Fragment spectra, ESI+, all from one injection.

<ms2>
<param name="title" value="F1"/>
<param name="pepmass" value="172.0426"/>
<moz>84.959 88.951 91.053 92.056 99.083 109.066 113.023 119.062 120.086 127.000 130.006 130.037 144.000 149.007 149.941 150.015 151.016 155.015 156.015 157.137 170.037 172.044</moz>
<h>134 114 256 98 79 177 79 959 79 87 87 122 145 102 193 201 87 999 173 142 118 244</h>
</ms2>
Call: The ion is C7H10NO2S+. Some main peaks are unassigned, so the spectrum may be mixed. Elutes at 2.4 min.

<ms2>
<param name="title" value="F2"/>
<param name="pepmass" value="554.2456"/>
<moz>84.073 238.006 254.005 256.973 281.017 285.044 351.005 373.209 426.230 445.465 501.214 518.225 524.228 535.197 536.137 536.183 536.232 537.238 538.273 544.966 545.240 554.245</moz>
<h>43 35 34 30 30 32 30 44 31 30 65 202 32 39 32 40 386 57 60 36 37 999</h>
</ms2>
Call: Neutral losses: 2 H2O to 518.225. Elutes at 3.7 min.

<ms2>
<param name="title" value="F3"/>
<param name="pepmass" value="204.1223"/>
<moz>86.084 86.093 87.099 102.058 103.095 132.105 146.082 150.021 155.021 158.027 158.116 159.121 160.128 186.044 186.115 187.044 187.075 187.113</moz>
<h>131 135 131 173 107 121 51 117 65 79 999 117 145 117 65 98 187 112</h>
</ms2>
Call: Tentative composition C9H18NO4+. This spectrum alone may not be enough to confirm it. Elutes at 2.4 min.

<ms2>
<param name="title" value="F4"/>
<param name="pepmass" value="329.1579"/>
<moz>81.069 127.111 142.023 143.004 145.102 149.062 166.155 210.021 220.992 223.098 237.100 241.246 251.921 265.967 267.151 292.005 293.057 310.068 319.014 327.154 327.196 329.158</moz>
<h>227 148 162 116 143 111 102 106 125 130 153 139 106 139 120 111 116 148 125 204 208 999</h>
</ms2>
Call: Fragments with one fitting formula: 145.102 C11H13+, 81.069 C6H9+. Elutes at 3.1 min.

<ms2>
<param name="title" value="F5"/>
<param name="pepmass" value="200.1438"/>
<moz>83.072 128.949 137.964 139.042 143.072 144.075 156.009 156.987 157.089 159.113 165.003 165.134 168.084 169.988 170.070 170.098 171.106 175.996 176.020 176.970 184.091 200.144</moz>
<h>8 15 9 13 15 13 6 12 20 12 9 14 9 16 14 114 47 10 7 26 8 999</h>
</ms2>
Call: Ion C14H18N+, likely [M+H]+ of C14H17N; structure open. Elutes at 3.0 min.

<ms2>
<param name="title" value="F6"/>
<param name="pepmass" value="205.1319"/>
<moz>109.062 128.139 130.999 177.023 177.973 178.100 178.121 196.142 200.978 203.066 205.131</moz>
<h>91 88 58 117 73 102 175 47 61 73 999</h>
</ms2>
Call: Tentative composition C10H18N2NaO+. This ion alone may not settle the call. Elutes at 3.1 min.

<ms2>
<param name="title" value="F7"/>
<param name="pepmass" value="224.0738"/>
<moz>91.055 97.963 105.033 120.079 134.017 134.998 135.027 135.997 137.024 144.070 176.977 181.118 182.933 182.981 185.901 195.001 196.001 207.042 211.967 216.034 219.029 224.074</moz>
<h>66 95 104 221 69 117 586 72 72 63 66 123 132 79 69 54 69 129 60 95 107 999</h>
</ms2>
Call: Tentative composition C11H14NO2S+. Elutes at 2.2 min.

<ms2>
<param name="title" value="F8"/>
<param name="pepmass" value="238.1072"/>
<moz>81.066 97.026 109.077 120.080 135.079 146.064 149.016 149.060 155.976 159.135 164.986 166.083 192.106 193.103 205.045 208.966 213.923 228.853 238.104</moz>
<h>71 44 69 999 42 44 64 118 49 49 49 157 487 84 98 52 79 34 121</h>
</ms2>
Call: Tentative composition C12H16NO4+. This spectrum alone may not be enough to confirm it. Elutes at 2.6 min.

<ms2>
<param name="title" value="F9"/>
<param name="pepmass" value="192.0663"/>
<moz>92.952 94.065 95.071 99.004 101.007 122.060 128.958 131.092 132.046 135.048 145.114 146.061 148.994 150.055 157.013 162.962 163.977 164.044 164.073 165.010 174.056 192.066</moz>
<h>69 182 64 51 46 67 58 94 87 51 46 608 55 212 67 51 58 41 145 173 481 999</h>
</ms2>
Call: Tentative composition C10H10NO3+. This spectrum alone may not be enough to confirm it. Elutes at 2.9 min.

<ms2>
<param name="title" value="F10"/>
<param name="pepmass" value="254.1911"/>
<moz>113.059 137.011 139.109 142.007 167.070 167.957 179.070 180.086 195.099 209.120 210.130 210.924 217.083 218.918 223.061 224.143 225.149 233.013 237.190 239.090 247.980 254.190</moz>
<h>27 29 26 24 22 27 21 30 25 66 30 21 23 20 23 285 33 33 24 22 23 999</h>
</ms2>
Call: Tentative composition C18H24N+. Elutes at 3.9 min.

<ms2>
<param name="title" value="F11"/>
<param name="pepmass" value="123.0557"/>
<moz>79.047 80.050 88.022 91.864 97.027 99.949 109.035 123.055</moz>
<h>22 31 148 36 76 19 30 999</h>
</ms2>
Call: The ion is C6H7N2O+. Elutes at 2.7 min.

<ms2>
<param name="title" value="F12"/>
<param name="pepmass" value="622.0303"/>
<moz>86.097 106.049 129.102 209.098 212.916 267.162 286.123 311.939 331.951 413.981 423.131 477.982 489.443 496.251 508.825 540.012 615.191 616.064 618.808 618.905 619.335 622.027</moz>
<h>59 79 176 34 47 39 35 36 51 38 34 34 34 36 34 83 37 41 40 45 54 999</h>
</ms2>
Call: Fragments with one fitting formula: 86.097 C5H12N+. Often a marker: 86.097 (leucine or isoleucine immonium); isomers are possible. Elutes at 2.3 min.

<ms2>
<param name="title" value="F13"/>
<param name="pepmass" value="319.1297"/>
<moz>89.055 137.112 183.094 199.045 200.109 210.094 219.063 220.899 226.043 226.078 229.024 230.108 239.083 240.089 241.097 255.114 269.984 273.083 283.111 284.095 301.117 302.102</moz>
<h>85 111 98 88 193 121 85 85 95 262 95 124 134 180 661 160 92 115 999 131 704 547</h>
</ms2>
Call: Neutral losses: NH3 to 302.102, CH2O2 + H2O to 255.114. Elutes at 2.8 min.

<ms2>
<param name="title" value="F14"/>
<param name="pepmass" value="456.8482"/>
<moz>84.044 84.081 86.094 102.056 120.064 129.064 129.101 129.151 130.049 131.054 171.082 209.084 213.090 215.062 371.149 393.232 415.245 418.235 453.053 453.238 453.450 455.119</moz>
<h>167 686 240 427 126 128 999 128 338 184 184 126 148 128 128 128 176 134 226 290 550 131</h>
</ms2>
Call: Fragments with one fitting formula: 84.081 C5H10N+, 84.044 C4H6NO+. Often a marker: 84.081 (lysine or pipecolate immonium), 84.044 (glutamate or glutamine fragment); isomers are possible. Elutes at 2.4 min.

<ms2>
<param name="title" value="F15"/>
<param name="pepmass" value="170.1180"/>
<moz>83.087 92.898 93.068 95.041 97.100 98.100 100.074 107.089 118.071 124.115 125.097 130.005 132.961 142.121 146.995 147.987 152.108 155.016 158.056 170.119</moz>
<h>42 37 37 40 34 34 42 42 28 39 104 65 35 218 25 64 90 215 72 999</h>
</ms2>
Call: Tentative composition C9H16NO2+. This spectrum alone may not be enough to confirm it. Elutes at 2.3 min.

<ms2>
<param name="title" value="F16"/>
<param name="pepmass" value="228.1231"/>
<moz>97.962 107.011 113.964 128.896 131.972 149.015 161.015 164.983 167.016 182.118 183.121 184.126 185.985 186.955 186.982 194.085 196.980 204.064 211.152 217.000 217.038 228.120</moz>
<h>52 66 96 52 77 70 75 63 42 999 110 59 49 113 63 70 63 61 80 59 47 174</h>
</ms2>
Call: Tentative composition C11H18NO4+. Elutes at 3.0 min.

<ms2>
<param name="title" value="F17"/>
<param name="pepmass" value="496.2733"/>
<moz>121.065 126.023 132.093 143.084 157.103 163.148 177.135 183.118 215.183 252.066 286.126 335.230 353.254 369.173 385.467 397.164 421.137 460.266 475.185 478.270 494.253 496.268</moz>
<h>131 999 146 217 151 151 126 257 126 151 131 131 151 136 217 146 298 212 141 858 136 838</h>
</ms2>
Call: Fragments with one fitting formula: 163.148 C12H19+, 121.065 C8H9O+. Elutes at 3.9 min.

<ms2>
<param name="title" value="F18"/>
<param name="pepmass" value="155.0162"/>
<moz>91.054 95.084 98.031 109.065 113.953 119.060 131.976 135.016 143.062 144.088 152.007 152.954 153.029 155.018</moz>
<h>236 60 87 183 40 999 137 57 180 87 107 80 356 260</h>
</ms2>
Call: The ion is C7H7O2S+. This ion alone may not settle the call. Some main peaks are unassigned, so the spectrum may be mixed. Elutes at 2.3 min.

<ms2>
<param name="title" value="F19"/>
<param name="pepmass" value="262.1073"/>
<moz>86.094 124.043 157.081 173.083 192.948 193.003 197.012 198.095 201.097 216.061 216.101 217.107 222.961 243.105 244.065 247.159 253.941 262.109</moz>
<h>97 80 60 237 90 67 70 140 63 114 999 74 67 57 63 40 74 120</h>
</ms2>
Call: Tentative composition C14H16NO4+. Elutes at 3.2 min.

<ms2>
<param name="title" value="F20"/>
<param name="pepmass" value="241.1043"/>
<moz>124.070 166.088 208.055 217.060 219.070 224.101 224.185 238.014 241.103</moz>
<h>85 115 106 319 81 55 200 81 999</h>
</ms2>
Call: Tentative composition C10H18NaO5+. This ion alone may not settle the call. Elutes at 2.6 min.

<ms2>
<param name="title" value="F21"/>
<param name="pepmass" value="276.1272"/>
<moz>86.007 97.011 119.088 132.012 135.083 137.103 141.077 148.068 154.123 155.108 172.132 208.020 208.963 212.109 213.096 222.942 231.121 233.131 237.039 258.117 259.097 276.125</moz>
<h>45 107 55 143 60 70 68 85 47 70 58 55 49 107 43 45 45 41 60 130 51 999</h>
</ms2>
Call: Tentative composition C12H22NO4S+. Elutes at 2.5 min.

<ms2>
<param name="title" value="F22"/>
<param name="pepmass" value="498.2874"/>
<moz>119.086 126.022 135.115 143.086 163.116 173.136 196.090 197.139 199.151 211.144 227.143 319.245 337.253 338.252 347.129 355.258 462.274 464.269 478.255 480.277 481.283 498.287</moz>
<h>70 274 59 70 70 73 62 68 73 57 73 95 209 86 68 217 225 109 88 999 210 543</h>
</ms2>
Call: Tentative composition C26H44NO6S+. Class: Steroids and steroid derivatives. Elutes at 3.7 min.

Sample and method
Species: Mus musculus
Instrument: Bruker impact HD (Q-TOF)
Study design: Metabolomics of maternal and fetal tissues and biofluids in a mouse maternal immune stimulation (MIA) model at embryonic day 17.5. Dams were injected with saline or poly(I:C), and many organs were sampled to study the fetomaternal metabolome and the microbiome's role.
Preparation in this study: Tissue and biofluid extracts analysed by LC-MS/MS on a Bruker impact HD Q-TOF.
Treatment: poly(I:C) (maternal immune stimulation)
Material: fetal intestine
Time: embryonic day 17.5
Data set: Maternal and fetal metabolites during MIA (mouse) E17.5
Keywords: Microbiome, pregnancy, fetomaternal
Accession: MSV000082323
